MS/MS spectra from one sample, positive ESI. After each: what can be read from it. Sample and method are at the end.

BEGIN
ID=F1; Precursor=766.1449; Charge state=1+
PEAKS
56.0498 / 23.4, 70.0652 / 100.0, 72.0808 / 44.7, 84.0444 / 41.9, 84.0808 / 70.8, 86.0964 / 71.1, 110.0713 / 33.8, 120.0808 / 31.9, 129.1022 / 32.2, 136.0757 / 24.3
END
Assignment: Fragments with one fitting formula: 136.0757 C8H10NO+, 129.1022 C6H13N2O+, 120.0808 C8H10N+, 110.0713 C5H8N3+, 86.0964 C5H12N+, 84.0808 C5H10N+, 84.0444 C4H6NO+, 72.0808 C4H10N+, 70.0652 C4H8N+, 56.0498 C3H6N+. Retention time: 160 s.

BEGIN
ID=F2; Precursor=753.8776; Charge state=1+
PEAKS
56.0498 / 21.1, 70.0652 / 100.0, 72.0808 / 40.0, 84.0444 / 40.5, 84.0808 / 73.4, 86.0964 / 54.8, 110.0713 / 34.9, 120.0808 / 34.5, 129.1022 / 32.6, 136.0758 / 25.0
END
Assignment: Fragments with one fitting formula: 136.0758 C8H10NO+, 129.1022 C6H13N2O+, 120.0808 C8H10N+, 110.0713 C5H8N3+, 86.0964 C5H12N+, 84.0808 C5H10N+, 84.0444 C4H6NO+, 72.0808 C4H10N+, 70.0652 C4H8N+, 56.0498 C3H6N+. Retention time: 149 s.

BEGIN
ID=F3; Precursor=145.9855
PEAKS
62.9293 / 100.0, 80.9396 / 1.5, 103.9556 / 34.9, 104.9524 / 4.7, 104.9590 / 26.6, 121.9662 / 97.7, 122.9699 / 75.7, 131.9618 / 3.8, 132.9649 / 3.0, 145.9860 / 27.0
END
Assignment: Reads as inorganic or metal-containing ion. Retention time: 187 s.

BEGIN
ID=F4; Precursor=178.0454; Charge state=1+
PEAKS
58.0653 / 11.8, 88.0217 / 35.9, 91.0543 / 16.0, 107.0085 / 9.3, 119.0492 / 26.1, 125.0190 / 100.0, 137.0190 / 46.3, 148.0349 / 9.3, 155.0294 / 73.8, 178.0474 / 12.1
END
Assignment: Fragments with one fitting formula: 91.0543 C7H7+. Retention time: 148 s.

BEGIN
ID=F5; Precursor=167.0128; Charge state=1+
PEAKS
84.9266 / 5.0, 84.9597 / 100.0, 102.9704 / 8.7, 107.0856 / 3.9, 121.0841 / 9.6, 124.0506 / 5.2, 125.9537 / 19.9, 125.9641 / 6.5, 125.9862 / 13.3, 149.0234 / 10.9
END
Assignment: Reads as inorganic or metal-containing ion. Retention time: 181 s.

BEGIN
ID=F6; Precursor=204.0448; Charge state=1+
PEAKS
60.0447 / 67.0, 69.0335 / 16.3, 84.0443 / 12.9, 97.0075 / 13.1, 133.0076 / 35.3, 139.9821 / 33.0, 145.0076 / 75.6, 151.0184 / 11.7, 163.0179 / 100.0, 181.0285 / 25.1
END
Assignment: Fragments with one fitting formula: 84.0443 C4H6NO+, 69.0335 C4H5O+, 60.0447 C2H6NO+. Retention time: 128 s.

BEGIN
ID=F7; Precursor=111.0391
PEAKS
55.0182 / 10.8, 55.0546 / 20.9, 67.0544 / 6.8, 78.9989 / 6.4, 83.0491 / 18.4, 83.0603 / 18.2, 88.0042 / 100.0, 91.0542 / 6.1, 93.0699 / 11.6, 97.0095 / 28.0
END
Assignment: No annotation. Retention time: 41 s.

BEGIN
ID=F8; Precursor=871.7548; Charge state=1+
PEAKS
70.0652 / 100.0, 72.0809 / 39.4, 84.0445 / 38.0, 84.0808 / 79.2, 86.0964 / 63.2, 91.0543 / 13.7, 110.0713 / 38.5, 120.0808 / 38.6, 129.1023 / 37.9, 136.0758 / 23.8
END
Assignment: Fragments with one fitting formula: 136.0758 C8H10NO+, 129.1023 C6H13N2O+, 120.0808 C8H10N+, 110.0713 C5H8N3+, 91.0543 C7H7+, 86.0964 C5H12N+, 84.0808 C5H10N+, 84.0445 C4H6NO+, 72.0809 C4H10N+, 70.0652 C4H8N+. Retention time: 159 s.

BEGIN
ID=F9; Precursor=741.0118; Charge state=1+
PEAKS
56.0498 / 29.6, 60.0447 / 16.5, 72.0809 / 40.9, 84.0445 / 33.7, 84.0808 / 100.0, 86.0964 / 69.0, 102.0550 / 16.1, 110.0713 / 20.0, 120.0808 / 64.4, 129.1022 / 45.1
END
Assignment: Fragments with one fitting formula: 129.1022 C6H13N2O+, 120.0808 C8H10N+, 110.0713 C5H8N3+, 102.0550 C4H8NO2+, 86.0964 C5H12N+, 84.0808 C5H10N+, 84.0445 C4H6NO+, 72.0809 C4H10N+, 60.0447 C2H6NO+, 56.0498 C3H6N+. Retention time: 144 s.

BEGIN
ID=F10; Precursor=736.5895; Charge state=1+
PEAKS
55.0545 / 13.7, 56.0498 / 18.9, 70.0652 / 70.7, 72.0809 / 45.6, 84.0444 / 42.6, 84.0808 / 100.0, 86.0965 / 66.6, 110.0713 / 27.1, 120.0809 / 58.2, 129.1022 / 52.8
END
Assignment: Fragments with one fitting formula: 129.1022 C6H13N2O+, 120.0809 C8H10N+, 110.0713 C5H8N3+, 86.0965 C5H12N+, 84.0808 C5H10N+, 84.0444 C4H6NO+, 72.0809 C4H10N+, 70.0652 C4H8N+, 56.0498 C3H6N+, 55.0545 C4H7+. Retention time: 145 s.

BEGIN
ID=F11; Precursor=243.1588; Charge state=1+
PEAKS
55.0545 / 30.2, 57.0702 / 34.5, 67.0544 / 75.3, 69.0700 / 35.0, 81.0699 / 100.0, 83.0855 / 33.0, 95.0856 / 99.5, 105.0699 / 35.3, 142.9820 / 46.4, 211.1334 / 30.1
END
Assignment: C13H23O4+; most likely C13H22O4 as [M+H]+. No structure assigned. Retention time: 44 s.
Annotated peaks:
  211.1334 C12H19O3+
  105.0699 C8H9+
  95.0856 C7H11+
  83.0855 C6H11+
  81.0699 C6H9+
  69.0700 C5H9+
  67.0544 C5H7+
  57.0702 C4H9+
  55.0545 C4H7+

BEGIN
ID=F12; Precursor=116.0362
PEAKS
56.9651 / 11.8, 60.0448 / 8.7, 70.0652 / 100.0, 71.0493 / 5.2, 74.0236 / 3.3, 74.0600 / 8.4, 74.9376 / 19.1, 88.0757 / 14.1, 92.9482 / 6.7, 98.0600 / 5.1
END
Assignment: Fragments with one fitting formula: 60.0448 C2H6NO+. Retention time: 76 s.

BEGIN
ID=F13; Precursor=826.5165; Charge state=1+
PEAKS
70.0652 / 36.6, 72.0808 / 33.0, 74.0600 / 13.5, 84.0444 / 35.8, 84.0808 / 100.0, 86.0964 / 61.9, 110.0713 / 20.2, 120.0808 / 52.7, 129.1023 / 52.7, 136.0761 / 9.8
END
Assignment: Fragments with one fitting formula: 136.0761 C8H10NO+, 129.1023 C6H13N2O+, 120.0808 C8H10N+, 110.0713 C5H8N3+, 86.0964 C5H12N+, 84.0808 C5H10N+, 84.0444 C4H6NO+, 74.0600 C3H8NO+, 72.0808 C4H10N+, 70.0652 C4H8N+. Retention time: 142 s.

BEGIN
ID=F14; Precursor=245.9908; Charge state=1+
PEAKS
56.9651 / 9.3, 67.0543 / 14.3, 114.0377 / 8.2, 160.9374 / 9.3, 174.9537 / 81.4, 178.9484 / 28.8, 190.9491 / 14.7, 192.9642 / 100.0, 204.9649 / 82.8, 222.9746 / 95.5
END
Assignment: Reads as inorganic or metal-containing ion. Retention time: 21 s.

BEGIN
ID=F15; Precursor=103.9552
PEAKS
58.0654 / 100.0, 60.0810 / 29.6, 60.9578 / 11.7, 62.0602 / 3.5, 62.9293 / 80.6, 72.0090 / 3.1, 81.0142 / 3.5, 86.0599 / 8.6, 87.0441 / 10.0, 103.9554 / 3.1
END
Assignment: No confident match or formula. Retention time: 155 s.

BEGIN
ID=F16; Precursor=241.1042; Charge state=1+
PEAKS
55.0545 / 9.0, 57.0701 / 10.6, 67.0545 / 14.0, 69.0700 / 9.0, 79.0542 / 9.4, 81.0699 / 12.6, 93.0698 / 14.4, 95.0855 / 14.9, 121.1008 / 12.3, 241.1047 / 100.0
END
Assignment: Best ion formula, uncertain: C10H18NaO5+. Retention time: 146 s.
Annotated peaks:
  241.1047 C10H18NaO5+ precursor
  121.1008 C9H13+
  95.0855 C7H11+
  93.0698 C7H9+
  81.0699 C6H9+
  79.0542 C6H7+
  69.0700 C5H9+
  67.0545 C5H7+
  57.0701 C4H9+
  55.0545 C4H7+

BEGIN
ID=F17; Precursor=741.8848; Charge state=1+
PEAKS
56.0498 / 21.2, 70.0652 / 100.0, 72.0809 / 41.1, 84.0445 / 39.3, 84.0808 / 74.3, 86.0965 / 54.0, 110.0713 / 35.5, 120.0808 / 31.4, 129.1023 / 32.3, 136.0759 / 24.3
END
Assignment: Fragments with one fitting formula: 136.0759 C8H10NO+, 129.1023 C6H13N2O+, 120.0808 C8H10N+, 110.0713 C5H8N3+, 86.0965 C5H12N+, 84.0808 C5H10N+, 84.0445 C4H6NO+, 72.0809 C4H10N+, 70.0652 C4H8N+, 56.0498 C3H6N+. Retention time: 149 s.

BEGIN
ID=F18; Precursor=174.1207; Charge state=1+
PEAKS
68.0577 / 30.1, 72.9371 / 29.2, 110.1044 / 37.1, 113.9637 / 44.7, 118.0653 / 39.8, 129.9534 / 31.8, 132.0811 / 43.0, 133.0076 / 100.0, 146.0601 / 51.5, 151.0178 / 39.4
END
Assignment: Mass differences fit CH2O2 + H2O to 110.1044. Retention time: 30 s.

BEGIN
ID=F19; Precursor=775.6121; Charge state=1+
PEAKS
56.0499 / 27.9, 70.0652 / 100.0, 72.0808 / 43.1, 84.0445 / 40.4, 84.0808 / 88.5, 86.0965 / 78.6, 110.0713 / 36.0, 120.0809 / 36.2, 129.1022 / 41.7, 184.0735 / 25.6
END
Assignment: Fragments with one fitting formula: 129.1022 C6H13N2O+, 120.0809 C8H10N+, 110.0713 C5H8N3+, 86.0965 C5H12N+, 84.0808 C5H10N+, 84.0445 C4H6NO+, 72.0808 C4H10N+, 70.0652 C4H8N+, 56.0499 C3H6N+. Retention time: 167 s.

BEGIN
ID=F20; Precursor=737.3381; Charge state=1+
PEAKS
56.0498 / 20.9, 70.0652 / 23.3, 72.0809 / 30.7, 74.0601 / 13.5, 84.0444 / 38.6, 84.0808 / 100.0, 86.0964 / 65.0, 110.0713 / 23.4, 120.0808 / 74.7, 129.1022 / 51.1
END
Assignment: Fragments with one fitting formula: 129.1022 C6H13N2O+, 120.0808 C8H10N+, 110.0713 C5H8N3+, 86.0964 C5H12N+, 84.0808 C5H10N+, 84.0444 C4H6NO+, 74.0601 C3H8NO+, 72.0809 C4H10N+, 70.0652 C4H8N+, 56.0498 C3H6N+. Retention time: 144 s.

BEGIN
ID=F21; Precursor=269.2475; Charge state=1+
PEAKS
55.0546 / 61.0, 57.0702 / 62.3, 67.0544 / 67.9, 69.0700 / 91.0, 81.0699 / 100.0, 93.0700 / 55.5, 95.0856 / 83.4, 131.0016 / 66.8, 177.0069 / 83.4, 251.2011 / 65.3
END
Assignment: Best ion formula, uncertain: C17H33O2+. Retention time: 22 s.
Annotated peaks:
  95.0856 C7H11+
  93.0700 C7H9+
  81.0699 C6H9+
  69.0700 C5H9+
  67.0544 C5H7+
  57.0702 C4H9+
  55.0546 C4H7+

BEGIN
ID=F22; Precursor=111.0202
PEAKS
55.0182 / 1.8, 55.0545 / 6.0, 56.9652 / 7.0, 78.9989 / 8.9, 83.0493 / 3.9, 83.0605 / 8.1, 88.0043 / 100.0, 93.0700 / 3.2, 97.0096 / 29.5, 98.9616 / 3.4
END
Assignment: No annotation. Retention time: 131 s.

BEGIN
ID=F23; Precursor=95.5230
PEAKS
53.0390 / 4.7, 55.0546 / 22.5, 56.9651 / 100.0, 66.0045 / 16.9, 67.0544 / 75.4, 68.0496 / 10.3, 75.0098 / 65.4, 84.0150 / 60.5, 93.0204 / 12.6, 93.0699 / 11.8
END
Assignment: No annotation. Retention time: 24 s.

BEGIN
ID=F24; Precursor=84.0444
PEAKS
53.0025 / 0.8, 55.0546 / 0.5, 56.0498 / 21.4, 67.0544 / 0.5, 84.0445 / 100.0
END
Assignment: C4H6NO+; most likely C4H5NO as [M+H]+. No structure assigned. Retention time: 151 s.
Annotated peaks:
  84.0445 C4H6NO+ precursor
  56.0498 C3H6N+

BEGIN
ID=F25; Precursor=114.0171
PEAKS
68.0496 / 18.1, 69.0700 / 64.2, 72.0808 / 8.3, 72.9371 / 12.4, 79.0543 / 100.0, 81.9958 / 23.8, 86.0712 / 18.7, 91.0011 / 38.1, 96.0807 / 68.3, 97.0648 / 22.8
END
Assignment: Unknown. Retention time: 167 s.

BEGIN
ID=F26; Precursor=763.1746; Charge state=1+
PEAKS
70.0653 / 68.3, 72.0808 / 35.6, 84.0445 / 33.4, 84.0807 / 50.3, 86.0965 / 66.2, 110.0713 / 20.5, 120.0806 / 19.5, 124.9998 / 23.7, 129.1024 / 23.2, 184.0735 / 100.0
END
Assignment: Fragments with one fitting formula: 129.1024 C6H13N2O+, 120.0806 C8H10N+, 110.0713 C5H8N3+, 86.0965 C5H12N+, 84.0807 C5H10N+, 84.0445 C4H6NO+, 72.0808 C4H10N+, 70.0653 C4H8N+. Retention time: 173 s.

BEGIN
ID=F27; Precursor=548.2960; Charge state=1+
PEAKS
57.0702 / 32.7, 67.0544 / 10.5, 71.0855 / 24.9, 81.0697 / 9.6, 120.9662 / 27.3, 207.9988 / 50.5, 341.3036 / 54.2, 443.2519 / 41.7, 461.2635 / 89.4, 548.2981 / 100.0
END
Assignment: Tentatively the lipid LPS 18:0 (C24H48NO9P, [M+Na]+). Retention time: 184 s.
Annotated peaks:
  548.2981 C24H48NNaO9P+ precursor
  461.2635 C21H43NaO7P+
  207.9988 C3H8NNaO6P+
  81.0697 C6H9+
  71.0855 C5H11+
  67.0544 C5H7+
  57.0702 C4H9+

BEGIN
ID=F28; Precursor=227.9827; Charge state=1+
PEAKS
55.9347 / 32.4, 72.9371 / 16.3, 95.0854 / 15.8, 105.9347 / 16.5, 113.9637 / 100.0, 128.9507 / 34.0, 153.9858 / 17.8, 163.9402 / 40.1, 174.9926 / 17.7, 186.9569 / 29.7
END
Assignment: Reads as inorganic or metal-containing ion. Retention time: 134 s.

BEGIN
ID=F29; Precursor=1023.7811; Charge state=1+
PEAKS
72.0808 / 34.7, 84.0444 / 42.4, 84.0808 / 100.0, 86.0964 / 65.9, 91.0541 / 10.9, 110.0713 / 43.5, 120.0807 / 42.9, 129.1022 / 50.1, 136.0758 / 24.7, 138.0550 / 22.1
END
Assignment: Fragments with one fitting formula: 138.0550 C7H8NO2+, 136.0758 C8H10NO+, 129.1022 C6H13N2O+, 120.0807 C8H10N+, 110.0713 C5H8N3+, 91.0541 C7H7+, 86.0964 C5H12N+, 84.0808 C5H10N+, 84.0444 C4H6NO+, 72.0808 C4H10N+. Retention time: 152 s.

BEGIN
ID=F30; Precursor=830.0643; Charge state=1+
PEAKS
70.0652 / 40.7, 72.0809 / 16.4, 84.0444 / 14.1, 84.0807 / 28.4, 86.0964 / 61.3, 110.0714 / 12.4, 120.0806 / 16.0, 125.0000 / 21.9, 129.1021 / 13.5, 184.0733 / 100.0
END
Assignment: Fragments with one fitting formula: 129.1021 C6H13N2O+, 120.0806 C8H10N+, 110.0714 C5H8N3+, 86.0964 C5H12N+, 84.0807 C5H10N+, 84.0444 C4H6NO+, 72.0809 C4H10N+, 70.0652 C4H8N+. Retention time: 179 s.

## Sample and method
Instrument: Q Exactive
Study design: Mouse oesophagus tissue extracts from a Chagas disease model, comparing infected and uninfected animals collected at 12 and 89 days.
Method: Q Exactive, positive mode, ddMS2
Run type: blank
Title: Mice GIMap Oesophagus Positive
Repository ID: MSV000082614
